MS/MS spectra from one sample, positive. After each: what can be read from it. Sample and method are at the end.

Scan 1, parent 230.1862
above 70% of base peak: [126.0914 [C7H12NO+], 185.1281 [C9H17N2O2+]]
30-70%: [125.1073 [C7H13N2+]]
10-30%: [143.1174 [C7H15N2O+], 147.0249, 147.1167, 166.9950]
below 10%: [61.0400, 81.0703 [C6H9+], 88.9527, 96.0438 [C5H6NO+], 100.0752 [C5H10NO+], 118.0859 [C5H12NO2+], 118.1315, 138.0616, 142.0862 [C7H12NO2+], 148.0245, 148.1211, 152.9743, 155.9105, 160.9851, 212.1270]
Tentative composition C11H24N3O2+. Observed at 4.2 min.

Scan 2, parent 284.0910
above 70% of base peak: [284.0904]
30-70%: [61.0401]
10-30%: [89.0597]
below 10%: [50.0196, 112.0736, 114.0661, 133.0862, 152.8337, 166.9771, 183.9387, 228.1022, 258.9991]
By mass alone: 133.0862 C6H13O3+, 114.0661 C4H8N3O+, 89.0597 C4H9O2+. Commonly read as 89.0597 (polyethylene glycol unit), though other structures fit. No confident formula. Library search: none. Observed at 4.3 min.

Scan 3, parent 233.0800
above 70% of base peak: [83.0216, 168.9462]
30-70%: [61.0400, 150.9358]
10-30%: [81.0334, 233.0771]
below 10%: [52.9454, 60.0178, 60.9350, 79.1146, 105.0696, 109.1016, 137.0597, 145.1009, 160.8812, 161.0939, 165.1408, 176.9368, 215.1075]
By mass alone: 145.1009 C11H13+, 109.1016 C8H13+, 105.0696 C8H9+, 81.0334 C5H5O+. No confident formula. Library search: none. Observed at 3.4 min.

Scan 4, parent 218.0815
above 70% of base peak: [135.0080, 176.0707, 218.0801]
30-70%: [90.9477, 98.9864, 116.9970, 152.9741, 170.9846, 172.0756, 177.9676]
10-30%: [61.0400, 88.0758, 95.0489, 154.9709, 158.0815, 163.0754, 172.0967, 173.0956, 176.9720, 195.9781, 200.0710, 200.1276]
Tentative composition C12H12NO3+. The call may need more than this one scan. Observed at 3.5 min.

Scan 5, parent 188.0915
above 70% of base peak: [114.0550 [C5H8NO2+], 188.0916 [C8H14NO4+ (precursor)]]
30-70%: [100.0758 [C5H10NO+], 128.0704 [C6H10NO2+], 142.0862 [C7H12NO2+], 146.0810 [C6H12NO3+], 147.0250]
10-30%: [81.0337 [C5H5O+], 82.0651 [C5H8N+], 83.0493 [C5H7O+], 84.0446 [C4H6NO+], 84.9597, 86.0604 [C4H8NO+], 86.0964 [C5H12N+], 98.0599 [C5H8NO+], 116.9973, 123.0799, 129.0545 [C6H9O3+], 142.0316, 142.1223, 145.1337, 170.0810 [C8H12NO3+]]
Ion C8H14NO4+, likely [M+H]+ of C8H13NO4; structure open. Observed at 3.8 min.

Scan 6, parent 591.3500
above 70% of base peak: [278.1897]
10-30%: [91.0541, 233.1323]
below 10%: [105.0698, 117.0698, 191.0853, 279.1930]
By mass alone: 117.0698 C9H9+, 105.0698 C8H9+, 91.0541 C7H7+. No confident formula. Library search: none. Observed at 4.3 min.

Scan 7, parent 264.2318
above 70% of base peak: [219.1744 [C15H23O+]]
30-70%: [163.0026]
10-30%: [130.0497, 144.9919]
below 10%: [84.9599, 91.0541 [C7H7+], 181.0137, 220.1780]
Tentative composition C17H30NO+. Class: Benzene and substituted derivatives. Observed at 4.3 min.

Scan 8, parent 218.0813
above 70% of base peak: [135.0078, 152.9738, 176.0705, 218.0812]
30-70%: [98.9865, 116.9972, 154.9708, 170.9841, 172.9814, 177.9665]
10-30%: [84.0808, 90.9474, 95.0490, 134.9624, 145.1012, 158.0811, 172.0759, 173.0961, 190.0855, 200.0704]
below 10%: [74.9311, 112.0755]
Neutral losses: H2O to 200.0704, C2H2O to 176.0705, CH2O2 to 172.0759. By mass alone: 112.0755 C6H10NO+, 95.0490 C6H7O+. No confident formula. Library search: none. Observed at 4.5 min.

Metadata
Instrument: Q Exactive
Preparation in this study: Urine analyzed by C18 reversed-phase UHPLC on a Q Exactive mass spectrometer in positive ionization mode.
Method: C18 RP-UHPLC positive mode, Q Exactive
Material: standard mix
Run type: standard
Data set: SEED Grants - - Urine
Accession: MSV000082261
